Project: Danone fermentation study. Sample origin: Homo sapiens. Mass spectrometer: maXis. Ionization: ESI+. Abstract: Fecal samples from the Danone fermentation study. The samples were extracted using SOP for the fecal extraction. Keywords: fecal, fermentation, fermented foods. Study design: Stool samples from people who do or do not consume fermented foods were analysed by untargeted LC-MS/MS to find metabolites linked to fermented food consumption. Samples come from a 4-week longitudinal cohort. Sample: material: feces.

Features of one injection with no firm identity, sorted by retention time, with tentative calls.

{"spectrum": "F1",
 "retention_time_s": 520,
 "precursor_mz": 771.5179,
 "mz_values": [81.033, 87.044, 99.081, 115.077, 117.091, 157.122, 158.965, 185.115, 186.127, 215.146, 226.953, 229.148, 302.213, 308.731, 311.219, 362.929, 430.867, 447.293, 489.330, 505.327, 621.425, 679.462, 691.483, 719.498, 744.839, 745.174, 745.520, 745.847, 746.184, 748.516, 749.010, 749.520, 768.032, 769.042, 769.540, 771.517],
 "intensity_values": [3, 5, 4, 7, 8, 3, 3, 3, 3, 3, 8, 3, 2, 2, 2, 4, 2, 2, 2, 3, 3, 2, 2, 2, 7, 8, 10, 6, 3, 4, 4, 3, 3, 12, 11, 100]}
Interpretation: Small ions: 99.081 C6H11O+, 87.044 C4H7O2+. Formula: undetermined. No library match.

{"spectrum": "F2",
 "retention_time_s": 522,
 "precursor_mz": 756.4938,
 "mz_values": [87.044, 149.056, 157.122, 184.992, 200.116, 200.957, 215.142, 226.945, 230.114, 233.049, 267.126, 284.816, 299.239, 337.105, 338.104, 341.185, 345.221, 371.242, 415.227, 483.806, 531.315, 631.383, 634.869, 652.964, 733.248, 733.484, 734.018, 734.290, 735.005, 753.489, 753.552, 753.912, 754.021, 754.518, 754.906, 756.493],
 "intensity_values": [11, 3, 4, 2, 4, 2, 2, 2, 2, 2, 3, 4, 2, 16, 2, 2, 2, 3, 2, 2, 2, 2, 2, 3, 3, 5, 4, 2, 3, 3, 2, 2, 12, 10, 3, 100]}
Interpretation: Best ion formula, uncertain: C40H70NO12+. A better scan would help confirm this.

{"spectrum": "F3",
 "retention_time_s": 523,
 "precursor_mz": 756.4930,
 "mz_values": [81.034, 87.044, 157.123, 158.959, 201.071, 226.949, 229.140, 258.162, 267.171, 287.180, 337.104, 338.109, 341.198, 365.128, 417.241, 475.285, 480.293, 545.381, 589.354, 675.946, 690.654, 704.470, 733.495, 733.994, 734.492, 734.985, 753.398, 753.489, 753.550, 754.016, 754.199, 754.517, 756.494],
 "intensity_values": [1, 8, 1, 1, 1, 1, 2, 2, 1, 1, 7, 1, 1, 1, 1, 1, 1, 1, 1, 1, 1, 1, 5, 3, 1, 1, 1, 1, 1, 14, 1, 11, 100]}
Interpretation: Small ions: 87.044 C4H7O2+, 81.034 C5H5O+. Formula: undetermined. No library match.

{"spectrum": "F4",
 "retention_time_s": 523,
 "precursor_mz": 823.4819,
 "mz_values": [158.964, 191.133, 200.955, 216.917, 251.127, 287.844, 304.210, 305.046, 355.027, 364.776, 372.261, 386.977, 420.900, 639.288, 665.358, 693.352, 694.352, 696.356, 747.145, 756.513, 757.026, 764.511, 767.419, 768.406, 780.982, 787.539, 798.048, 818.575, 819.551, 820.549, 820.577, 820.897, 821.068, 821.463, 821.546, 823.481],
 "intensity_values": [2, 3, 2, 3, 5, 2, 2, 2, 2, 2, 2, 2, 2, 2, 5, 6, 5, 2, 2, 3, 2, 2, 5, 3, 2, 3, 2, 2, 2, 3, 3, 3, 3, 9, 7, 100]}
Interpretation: Ion formula C42H72NaO14+; adduct and structure open. A better scan would help confirm this.

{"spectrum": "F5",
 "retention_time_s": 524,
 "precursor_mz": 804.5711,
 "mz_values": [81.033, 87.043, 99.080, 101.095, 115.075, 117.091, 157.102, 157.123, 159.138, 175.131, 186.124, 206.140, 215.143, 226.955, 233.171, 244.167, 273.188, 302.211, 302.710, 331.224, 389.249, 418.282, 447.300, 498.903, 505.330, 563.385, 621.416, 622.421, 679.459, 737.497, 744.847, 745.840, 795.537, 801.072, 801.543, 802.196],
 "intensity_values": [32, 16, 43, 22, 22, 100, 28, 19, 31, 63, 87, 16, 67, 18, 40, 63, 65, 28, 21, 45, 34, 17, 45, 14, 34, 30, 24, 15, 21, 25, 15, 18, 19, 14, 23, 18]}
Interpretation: Small ions: 157.123 C9H17O2+, 157.102 C12H13+, 99.080 C6H11O+. Formula: undetermined. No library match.

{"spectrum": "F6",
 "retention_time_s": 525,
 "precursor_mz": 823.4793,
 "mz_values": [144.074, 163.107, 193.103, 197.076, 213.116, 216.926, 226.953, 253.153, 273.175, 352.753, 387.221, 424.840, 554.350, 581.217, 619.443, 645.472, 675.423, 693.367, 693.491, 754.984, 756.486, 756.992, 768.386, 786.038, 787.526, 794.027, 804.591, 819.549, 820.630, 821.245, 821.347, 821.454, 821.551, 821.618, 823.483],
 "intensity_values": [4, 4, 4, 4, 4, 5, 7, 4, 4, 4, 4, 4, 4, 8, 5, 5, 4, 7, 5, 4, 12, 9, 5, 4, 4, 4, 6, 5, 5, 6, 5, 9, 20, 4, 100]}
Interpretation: Ion formula C42H72NaO14+; adduct and structure open. A better scan would help confirm this.

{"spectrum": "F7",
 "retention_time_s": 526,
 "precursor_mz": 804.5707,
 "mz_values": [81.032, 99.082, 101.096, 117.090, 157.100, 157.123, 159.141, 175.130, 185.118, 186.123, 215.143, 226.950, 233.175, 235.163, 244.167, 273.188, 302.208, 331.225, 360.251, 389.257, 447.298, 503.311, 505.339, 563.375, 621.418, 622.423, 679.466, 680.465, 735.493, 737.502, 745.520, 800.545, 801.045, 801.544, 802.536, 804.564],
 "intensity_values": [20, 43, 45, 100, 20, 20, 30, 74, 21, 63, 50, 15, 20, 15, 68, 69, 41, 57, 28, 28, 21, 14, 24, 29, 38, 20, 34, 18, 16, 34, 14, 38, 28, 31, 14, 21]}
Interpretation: Small ions: 157.123 C9H17O2+, 157.100 C12H13+. Formula: undetermined. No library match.

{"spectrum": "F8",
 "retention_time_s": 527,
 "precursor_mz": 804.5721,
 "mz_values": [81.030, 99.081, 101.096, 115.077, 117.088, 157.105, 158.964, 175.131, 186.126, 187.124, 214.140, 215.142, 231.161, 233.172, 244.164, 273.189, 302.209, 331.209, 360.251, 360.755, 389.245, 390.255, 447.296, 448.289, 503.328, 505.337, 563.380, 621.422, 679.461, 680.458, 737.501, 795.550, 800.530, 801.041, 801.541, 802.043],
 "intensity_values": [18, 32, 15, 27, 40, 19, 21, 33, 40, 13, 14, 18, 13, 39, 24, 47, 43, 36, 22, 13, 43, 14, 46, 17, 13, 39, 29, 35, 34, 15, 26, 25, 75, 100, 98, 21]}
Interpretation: Small ions: 101.096 C6H13O+, 99.081 C6H11O+. Formula: undetermined. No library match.

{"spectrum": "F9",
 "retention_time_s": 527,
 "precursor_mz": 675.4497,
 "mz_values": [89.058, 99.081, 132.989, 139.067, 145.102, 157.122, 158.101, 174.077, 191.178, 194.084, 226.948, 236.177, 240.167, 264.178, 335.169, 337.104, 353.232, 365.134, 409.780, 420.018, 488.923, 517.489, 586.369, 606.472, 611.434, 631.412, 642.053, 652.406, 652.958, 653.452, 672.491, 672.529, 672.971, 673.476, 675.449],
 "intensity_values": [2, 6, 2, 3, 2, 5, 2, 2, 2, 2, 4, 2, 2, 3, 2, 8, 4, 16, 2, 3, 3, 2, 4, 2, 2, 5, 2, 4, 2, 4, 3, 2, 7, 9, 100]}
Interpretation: Losses from the precursor: CH2O2 + H2O to 611.434. Small ions: 145.102 C11H13+, 99.081 C6H11O+. Formula: undetermined. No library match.

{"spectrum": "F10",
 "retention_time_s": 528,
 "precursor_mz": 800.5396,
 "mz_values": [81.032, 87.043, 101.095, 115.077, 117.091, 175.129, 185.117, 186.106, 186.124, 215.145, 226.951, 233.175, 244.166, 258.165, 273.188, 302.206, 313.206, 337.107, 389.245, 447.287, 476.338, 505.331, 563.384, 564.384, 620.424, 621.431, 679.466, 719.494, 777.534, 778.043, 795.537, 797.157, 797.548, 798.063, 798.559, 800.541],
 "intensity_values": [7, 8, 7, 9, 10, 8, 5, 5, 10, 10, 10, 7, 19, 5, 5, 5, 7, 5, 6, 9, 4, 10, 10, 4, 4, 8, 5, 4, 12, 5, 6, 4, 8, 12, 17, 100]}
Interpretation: Best ion formula, uncertain: C43H79NO10P+. A better scan would help confirm this.

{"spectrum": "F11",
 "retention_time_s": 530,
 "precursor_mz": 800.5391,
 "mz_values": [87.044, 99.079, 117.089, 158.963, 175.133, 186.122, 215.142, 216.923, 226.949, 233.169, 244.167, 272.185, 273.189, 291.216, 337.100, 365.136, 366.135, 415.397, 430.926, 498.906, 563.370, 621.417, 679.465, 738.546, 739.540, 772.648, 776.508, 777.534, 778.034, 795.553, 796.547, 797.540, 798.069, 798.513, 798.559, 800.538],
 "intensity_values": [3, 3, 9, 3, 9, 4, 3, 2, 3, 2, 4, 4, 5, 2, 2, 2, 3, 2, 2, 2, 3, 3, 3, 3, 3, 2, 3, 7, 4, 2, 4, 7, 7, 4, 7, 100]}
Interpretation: Best ion formula, uncertain: C43H79NO10P+. A better scan would help confirm this.

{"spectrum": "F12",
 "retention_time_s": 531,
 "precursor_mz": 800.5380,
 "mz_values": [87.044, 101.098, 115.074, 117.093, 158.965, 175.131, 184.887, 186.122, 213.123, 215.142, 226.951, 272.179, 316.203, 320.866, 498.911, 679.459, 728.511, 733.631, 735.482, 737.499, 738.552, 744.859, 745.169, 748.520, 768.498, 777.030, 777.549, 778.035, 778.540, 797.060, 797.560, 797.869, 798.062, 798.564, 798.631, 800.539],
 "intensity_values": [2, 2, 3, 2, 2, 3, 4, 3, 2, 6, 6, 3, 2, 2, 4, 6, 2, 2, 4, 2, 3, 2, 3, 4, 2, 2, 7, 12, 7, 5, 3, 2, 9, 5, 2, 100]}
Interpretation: Best ion formula, uncertain: C43H79NO10P+. A better scan would help confirm this.

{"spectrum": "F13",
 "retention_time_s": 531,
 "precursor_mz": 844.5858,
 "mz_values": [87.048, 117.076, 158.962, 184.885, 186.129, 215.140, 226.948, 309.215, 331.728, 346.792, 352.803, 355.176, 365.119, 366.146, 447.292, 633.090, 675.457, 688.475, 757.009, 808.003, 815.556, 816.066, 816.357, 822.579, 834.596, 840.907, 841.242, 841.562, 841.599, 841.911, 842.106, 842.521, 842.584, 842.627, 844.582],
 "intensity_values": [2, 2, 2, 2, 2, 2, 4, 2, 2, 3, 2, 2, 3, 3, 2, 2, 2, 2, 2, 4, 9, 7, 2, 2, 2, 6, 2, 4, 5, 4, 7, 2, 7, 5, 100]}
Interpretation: Tentatively the lipid PE 44:7;O (C49H84NO9P, [M+H-H2O]+).

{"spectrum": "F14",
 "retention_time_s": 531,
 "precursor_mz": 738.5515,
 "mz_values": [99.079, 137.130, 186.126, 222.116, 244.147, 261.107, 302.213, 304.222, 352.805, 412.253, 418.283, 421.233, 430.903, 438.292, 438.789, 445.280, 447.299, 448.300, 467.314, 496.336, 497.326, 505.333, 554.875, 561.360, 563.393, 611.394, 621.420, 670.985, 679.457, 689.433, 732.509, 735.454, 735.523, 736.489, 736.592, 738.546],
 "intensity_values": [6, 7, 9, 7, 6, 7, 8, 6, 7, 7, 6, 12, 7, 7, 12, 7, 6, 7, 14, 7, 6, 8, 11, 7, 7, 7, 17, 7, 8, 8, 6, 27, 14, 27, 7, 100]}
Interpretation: Ion formula C40H77NNaO9+; adduct and structure open. Another ion of the same compound would help confirm this.

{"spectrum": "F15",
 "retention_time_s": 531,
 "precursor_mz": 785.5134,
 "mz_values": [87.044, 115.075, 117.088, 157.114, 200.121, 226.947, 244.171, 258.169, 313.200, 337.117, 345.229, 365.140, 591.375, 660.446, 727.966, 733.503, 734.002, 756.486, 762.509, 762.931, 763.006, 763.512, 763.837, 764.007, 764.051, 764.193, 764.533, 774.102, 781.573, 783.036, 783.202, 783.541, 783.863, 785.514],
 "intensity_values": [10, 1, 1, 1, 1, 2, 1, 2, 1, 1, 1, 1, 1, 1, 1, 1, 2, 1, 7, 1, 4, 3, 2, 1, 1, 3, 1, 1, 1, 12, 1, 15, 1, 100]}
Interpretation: Small ions: 115.075 C6H11O2+, 87.044 C4H7O2+. Formula: undetermined. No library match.

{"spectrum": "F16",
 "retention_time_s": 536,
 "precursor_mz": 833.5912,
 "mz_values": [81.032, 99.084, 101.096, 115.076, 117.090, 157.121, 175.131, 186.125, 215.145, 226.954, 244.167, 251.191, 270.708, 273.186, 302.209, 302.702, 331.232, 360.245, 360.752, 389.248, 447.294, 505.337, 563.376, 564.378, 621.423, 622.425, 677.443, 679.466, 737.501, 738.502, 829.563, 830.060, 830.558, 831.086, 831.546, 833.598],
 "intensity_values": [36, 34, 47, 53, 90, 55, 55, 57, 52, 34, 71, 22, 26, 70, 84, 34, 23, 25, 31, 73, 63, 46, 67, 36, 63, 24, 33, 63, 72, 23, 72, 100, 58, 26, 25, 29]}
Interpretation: Small ions: 115.076 C6H11O2+, 101.096 C6H13O+. Formula: undetermined. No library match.
